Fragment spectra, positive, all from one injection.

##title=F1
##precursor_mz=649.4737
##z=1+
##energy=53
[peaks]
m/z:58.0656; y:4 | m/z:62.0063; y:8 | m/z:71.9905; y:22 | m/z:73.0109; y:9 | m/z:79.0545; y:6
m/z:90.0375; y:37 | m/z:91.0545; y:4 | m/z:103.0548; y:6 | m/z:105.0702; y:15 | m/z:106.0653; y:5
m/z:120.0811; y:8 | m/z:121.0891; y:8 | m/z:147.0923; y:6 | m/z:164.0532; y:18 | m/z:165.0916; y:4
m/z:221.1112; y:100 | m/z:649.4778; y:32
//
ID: No formula scored well. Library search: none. It comes off at 1.9 min.

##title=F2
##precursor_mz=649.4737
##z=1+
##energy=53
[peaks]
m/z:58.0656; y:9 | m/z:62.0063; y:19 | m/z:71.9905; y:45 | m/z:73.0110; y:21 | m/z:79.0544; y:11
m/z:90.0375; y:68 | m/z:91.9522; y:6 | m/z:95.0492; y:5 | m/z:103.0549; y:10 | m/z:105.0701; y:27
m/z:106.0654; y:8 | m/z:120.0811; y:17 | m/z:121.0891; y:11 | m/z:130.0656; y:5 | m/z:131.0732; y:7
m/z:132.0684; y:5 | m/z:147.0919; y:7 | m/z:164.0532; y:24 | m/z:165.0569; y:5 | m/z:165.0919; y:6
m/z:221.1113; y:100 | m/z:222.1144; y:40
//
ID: No formula scored well. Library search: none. It comes off at 1.9 min.

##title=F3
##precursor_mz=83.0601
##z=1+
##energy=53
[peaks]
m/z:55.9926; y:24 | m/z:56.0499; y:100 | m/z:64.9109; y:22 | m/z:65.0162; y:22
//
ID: Ion C4H7N2+, likely [M+H]+ of C4H6N2; structure open. Estimated probability 0.84. It comes off at 2.0 min.
Peaks: 56.0499: C3H6N+ (HCN lost)
Possible structures for C4H6N2 [M+H]+ (probability): Fomepizole, Cc1cn[nH]c1 37% | 1-Methylimidazole, Cn1ccnc1 11% | 4-methylimidazole, Cc1cnc[nH]1 5% | none of these 47%

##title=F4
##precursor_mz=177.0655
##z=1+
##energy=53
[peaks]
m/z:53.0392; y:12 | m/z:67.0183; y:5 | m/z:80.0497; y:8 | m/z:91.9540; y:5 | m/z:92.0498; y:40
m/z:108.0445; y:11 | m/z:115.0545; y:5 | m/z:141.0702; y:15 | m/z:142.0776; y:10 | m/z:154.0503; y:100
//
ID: Ion C9H9N2O2+, likely [M+H]+ of C9H8N2O2; structure open. Much of the strong signal is not assigned to this ion. It comes off at 2.0 min.

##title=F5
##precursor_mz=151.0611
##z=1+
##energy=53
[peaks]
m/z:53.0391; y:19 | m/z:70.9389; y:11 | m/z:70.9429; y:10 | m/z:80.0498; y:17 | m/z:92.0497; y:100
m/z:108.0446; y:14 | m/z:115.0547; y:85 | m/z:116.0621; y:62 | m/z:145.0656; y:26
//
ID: Ion formula C6H7N4O+; adduct and structure open. A better scan would help confirm this. Much of the strong signal is not assigned to this ion. It comes off at 2.1 min.

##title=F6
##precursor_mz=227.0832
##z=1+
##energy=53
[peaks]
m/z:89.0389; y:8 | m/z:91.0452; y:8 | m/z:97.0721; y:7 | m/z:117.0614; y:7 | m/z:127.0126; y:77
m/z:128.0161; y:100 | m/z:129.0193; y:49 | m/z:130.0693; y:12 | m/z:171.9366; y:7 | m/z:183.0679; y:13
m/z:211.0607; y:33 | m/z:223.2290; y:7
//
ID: Likely iron adduct ion: FeC9H19N2O+. A better scan would help confirm this. Estimated probability 0.82. It comes off at 2.1 min.

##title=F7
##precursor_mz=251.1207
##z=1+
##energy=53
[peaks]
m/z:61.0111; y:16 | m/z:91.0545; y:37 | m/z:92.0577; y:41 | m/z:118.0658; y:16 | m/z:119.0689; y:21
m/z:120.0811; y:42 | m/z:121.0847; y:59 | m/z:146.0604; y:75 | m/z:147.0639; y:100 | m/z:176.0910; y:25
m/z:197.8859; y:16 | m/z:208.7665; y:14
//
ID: Ion formula C13H19N2OS+; adduct and structure open. A better scan would help confirm this. Much of the strong signal is not assigned to this ion. It comes off at 2.6 min.

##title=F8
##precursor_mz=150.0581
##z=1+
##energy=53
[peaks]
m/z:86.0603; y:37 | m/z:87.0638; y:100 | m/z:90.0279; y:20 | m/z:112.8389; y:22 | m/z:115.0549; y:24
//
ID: Ion C5H12NO2S+, likely [M+H]+ of C5H11NO2S; structure open. Much of the strong signal is not assigned to this ion. It comes off at 2.6 min.

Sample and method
Sample origin: Rattus norvegicus
Acquired on: Thermo Q Exactive Orbitrap
Study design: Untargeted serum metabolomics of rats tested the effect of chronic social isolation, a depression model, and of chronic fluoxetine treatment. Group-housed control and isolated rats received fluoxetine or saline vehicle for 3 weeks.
Run details: dose: 15 mg/kg/day; time: 3 weeks treatment; treatment: fluoxetine; material: serum; health: chronic social isolation (depression model)
Data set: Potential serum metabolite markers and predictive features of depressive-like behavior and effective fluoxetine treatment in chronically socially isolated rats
